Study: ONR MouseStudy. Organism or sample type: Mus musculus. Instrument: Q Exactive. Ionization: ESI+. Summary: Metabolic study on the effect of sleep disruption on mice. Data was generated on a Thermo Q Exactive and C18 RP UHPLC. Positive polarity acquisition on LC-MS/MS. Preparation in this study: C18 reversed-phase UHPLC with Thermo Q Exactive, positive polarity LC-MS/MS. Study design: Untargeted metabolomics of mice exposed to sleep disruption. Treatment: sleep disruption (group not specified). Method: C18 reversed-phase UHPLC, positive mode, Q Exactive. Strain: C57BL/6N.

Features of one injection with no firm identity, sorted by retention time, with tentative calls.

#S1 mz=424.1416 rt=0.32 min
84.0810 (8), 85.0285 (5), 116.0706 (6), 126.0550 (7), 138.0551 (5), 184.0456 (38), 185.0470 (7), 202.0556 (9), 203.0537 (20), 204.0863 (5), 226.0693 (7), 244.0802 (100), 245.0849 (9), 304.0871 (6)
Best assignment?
Ion formula probably C14H27NNaO12+. This ion alone may not settle the call. (p = 0.64).
Fragment ions: m/z 304.0871 C8H18NO11+ (C6H9NaO lost) | m/z 244.0802 C8H15NNaO6+ (C6H12O6 lost) | m/z 226.0693 C8H13NNaO5+ (C6H14O7 lost) | m/z 204.0863 C8H14NO5+ | m/z 202.0556 C4H12NO8+ | m/z 184.0456 C4H10NO7+ | m/z 138.0551 C7H8NO2+ | m/z 126.0550 C6H8NO2+ | m/z 116.0706 C5H10NO2+ | m/z 85.0285 C4H5O2+ | m/z 84.0810 C5H10N+

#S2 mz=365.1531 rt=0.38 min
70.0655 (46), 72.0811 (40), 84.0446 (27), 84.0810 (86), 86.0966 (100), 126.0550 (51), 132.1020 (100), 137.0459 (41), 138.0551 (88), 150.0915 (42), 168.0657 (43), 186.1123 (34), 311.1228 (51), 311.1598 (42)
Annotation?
Tentative formulas, best first: C18H25N2O4S+ 0.63. The first would be C18H24N2O4S as [M+H]+. If C18H25N2O4S+: fragment formulas: 311.1228 C18H19N2OS+, 186.1123 C9H16NO3+, 168.0657 C8H10NO3+, 150.0915 C9H12NO+, 138.0551 C7H8NO2+, 132.1020 C6H14NO2+, 126.0550 C6H8NO2+, 86.0966 C5H12N+, 84.0810 C5H10N+, 84.0446 C4H6NO+, 72.0811 C4H10N+, 70.0655 C4H8N+. Neutral losses: 3 H2O to 311.1228.

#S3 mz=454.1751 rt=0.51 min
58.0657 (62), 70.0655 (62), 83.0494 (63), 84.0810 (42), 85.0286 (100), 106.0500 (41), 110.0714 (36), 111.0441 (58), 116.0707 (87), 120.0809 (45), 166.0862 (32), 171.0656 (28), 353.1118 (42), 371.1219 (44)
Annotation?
Fragments with one fitting formula: 120.0809 C8H10N+, 116.0707 C5H10NO2+, 106.0500 C3H8NO3+, 85.0286 C4H5O2+, 84.0810 C5H10N+, 70.0655 C4H8N+, 58.0657 C3H8N+.
